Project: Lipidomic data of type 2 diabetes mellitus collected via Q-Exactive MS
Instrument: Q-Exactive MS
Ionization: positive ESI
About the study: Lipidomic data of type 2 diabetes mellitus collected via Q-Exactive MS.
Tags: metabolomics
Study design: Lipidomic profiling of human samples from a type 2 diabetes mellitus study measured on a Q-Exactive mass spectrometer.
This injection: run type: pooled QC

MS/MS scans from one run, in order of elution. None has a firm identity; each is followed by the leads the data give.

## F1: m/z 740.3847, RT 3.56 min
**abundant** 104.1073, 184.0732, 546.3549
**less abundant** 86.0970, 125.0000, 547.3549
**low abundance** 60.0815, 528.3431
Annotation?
Small ions: 104.1073 C5H14NO+, 86.0970 C5H12N+, 60.0815 C3H10N+.

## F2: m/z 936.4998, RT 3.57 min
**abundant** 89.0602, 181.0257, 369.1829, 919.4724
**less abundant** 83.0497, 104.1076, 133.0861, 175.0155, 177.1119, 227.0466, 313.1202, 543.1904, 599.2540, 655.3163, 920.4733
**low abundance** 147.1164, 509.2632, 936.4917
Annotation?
Small ions: 133.0861 C6H13O3+, 104.1076 C5H14NO+, 89.0602 C4H9O2+, 83.0497 C5H7O+.

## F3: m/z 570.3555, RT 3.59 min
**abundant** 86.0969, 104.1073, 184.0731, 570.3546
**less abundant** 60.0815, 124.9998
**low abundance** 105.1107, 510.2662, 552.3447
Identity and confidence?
Composition C30H53NO7P+; not identified further.
Peak formulas, by exact mass: 60.0815 C3H10N+; 86.0969 C5H12N+; 104.1073 C5H14NO+; 124.9998 C2H6O4P+; 184.0731 C5H15NO4P+; 552.3447 C30H51NO6P+; 570.3546 C30H53NO7P+ (precursor)

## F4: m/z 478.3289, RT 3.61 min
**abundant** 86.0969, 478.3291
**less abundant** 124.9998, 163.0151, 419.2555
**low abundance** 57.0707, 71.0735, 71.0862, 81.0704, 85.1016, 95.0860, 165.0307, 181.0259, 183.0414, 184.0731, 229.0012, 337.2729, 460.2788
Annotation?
Probably LPC 16:0, C24H50NO7P, as [M+H-H2O]+.
Peak formulas, by exact mass: 57.0707 C4H9+; 71.0862 C5H11+; 81.0704 C6H9+; 85.1016 C6H13+; 86.0969 C5H12N+; 95.0860 C7H11+; 124.9998 C2H6O4P+; 163.0151 C5H8O4P+; 165.0307 C5H10O4P+; 181.0259 C5H10O5P+; 184.0731 C5H15NO4P+; 419.2555 C21H40O6P+; 478.3291 C24H49NO6P+ (precursor)

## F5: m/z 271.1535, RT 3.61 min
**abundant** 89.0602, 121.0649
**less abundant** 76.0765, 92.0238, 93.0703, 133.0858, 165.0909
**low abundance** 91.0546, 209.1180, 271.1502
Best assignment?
Likely 2-[2-[2-(2-phenoxyethoxy)ethoxy]ethoxy]ethanol, OCCOCCOCCOCCOc1ccccc1 (C14H22O5, [M+H]+). Class: Phenol ethers.
Peak formulas, by exact mass: 89.0602 C4H9O2+ (piece *CCOCCO); 91.0546 C7H7+; 93.0703 C7H9+; 121.0649 C8H9O+ (piece *CCOc1ccccc1); 133.0858 C6H13O3+ (piece *CCOCCOCCO); 165.0909 C10H13O2+ (piece *CCOCCOc1ccccc1)
Candidates for C14H22O5 [M+H]+, with the chance of each: 2-[2-[2-(2-phenoxyethoxy)ethoxy]ethoxy]ethanol, OCCOCCOCCOCCOc1ccccc1 (76%); not listed (24%)

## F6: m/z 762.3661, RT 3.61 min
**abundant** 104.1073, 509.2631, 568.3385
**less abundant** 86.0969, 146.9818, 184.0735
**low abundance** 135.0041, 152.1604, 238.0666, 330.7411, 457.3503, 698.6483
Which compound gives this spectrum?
Small ions: 104.1073 C5H14NO+, 86.0969 C5H12N+.

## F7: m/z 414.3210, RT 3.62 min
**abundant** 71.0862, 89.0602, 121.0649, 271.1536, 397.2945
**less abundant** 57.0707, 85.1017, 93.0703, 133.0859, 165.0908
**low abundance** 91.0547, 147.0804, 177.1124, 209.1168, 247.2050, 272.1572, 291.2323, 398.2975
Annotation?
Composition C23H44NO5+; not identified further.
Peak formulas, by exact mass: 57.0707 C4H9+; 71.0862 C5H11+; 85.1017 C6H13+; 93.0703 C7H9+; 121.0649 C8H9O+; 147.0804 C10H11O+; 165.0908 C10H13O2+

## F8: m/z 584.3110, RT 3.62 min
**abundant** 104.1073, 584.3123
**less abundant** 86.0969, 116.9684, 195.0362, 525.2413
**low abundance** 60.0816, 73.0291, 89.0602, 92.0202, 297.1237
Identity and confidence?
A weak lead: LPC 20:3, C28H52NO7P, [M+K]+. This ion alone may not settle the call.
Peak formulas, by exact mass: 73.0291 C3H5O2+; 86.0969 C5H12N+; 104.1073 C5H14NO+; 584.3123 C28H52KNO7P+ (precursor)

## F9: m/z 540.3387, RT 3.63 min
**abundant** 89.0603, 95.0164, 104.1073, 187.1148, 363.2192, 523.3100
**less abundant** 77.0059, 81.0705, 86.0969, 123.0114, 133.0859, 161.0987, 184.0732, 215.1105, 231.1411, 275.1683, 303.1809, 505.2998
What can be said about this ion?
Small ions: 133.0859 C6H13O3+, 104.1073 C5H14NO+, 89.0603 C4H9O2+, 86.0969 C5H12N+, 81.0705 C6H9+.

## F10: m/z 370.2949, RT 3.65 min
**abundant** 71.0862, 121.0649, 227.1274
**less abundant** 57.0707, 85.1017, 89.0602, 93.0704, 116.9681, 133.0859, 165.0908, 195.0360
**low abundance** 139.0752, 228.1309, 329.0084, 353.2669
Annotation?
C21H40NO4+; most likely C21H36O4 as [M+NH4]+. No structure assigned. Class: Phenol ethers.
Peak formulas, by exact mass: 57.0707 C4H9+; 71.0862 C5H11+; 85.1017 C6H13+; 93.0704 C7H9+; 121.0649 C8H9O+; 139.0752 C8H11O2+; 165.0908 C10H13O2+
Candidates for C21H36O4 [M+NH4]+, with the chance of each: CCCCCCC(C)(C)c1ccc(OCCOCCOCCO)cc1 (29%); not listed (71%)

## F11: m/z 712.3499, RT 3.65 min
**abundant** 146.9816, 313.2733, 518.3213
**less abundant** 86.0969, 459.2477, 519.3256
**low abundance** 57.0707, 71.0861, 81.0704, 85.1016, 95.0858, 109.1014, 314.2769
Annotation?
Small ions: 95.0858 C7H11+, 86.0969 C5H12N+, 85.1016 C6H13+, 71.0861 C5H11+.

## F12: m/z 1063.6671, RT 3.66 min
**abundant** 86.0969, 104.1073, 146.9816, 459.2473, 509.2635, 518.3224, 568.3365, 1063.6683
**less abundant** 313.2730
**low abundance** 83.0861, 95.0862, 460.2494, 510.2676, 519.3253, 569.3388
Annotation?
Small ions: 104.1073 C5H14NO+, 86.0969 C5H12N+.

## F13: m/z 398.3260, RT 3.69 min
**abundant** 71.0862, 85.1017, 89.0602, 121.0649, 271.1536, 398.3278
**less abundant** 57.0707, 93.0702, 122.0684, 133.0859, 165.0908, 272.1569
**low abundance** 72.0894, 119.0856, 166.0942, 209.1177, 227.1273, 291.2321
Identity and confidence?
C23H44NO4+; most likely C23H40O4 as [M+NH4]+. No structure assigned. Class: Phenol ethers.
Peak formulas, by exact mass: 57.0707 C4H9+; 71.0862 C5H11+; 85.1017 C6H13+; 93.0702 C7H9+; 119.0856 C9H11+; 121.0649 C8H9O+; 165.0908 C10H13O2+; 209.1177 C12H17O3+; 398.3278 C23H44NO4+ (precursor)

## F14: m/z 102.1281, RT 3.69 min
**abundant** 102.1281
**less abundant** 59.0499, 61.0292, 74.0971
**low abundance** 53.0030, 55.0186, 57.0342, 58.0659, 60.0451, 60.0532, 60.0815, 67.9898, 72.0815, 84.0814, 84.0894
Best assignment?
Tentative composition C6H16N+. Possibly formed in the source.

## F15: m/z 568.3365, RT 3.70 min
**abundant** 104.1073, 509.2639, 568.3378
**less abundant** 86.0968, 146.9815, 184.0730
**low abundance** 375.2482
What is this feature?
C28H52NNaO7P+; most likely C28H52NO7P as [M+Na]+. No structure assigned. Class: Glycerophospholipids.
Peak formulas, by exact mass: 86.0968 C5H12N+; 104.1073 C5H14NO+; 146.9815 C2H5NaO4P+; 509.2639 C25H43NaO7P+; 568.3378 C28H52NNaO7P+ (precursor)
